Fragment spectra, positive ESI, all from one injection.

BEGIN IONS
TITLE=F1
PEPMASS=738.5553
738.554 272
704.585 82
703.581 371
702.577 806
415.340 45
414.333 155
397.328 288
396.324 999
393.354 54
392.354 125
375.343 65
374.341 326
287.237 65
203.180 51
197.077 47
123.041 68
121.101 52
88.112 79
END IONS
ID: Losses from the precursor: HCl to 702.577. By mass alone: 121.101 C9H13+, 88.112 C5H14N+. RT = 727 s

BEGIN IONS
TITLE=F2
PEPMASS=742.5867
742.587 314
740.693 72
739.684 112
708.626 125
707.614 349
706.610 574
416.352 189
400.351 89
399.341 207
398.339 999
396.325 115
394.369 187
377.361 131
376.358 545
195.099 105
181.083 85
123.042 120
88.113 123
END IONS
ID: Losses from the precursor: HCl to 706.610. By mass alone: 88.113 C5H14N+. RT = 690 s

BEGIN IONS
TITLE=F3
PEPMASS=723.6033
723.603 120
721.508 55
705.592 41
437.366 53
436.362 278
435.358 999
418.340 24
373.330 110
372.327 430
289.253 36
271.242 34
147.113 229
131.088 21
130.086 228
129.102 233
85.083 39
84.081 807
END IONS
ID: By mass alone: 147.113 C6H15N2O2+, 130.086 C6H12NO2+, 84.081 C5H10N+. Possible markers: 84.081 (lysine or pipecolate immonium). RT = 632 s

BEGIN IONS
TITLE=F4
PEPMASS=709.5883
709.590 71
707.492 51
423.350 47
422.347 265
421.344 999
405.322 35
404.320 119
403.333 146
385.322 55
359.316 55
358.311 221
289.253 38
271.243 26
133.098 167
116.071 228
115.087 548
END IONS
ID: Ranked ion formulas (unconfirmed): C45H77N2O4+ 0.89. The first would be C45H76N2O4 as [M+H]+. Assuming C45H77N2O4+: fragments: 421.344 C25H45N2O3+, 403.333 C25H43N2O2+, 385.322 C25H41N2O+, 358.311 C24H40NO+, 133.098 C5H13N2O2+, 116.071 C5H10NO2+, 115.087 C5H11N2O+. RT = 625 s

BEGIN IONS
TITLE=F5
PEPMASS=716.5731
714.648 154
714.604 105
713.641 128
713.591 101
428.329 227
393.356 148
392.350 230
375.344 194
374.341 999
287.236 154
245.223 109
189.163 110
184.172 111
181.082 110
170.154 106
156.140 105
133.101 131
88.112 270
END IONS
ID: By mass alone: 133.101 C10H13+, 88.112 C5H14N+. RT = 734 s

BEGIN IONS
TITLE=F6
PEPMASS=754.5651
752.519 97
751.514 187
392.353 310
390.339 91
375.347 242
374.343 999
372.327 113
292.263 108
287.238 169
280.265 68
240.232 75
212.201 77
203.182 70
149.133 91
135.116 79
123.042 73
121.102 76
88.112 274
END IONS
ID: By mass alone: 88.112 C5H14N+. RT = 705 s

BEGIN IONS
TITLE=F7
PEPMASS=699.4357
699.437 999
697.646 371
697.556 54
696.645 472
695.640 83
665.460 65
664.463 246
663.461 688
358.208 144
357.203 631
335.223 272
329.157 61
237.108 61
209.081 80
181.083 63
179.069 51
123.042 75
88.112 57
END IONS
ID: Losses from the precursor: HCl to 663.461. By mass alone: 88.112 C5H14N+. RT = 627 s

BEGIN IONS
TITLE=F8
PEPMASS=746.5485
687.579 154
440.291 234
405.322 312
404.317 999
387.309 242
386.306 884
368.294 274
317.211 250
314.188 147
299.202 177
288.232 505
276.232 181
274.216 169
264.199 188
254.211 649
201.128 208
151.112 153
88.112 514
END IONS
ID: By mass alone: 151.112 C10H15O+, 88.112 C5H14N+. RT = 666 s

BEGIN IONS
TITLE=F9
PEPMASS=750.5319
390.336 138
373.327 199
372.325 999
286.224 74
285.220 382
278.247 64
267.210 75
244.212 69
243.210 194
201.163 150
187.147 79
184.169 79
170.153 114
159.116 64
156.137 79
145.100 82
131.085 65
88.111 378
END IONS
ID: Not annotated. RT = 722 s

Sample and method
Acquired on: maXis
Preparation in this study: Fatty acids chemically coupled to amines; crude mixtures analysed by LC-MS/MS on a Bruker maXis Q-ToF in positive mode, Kinetex polar C18 column, water/acetonitrile with 0.1% formic acid gradient.
Method: LC-MS/MS positive mode, maXis Q-ToF
Material: synthetic N-acyl amide mixture from C20:3 fatty acid
Run type: standard
Dataset: Synthetic mixtures of acyl amides
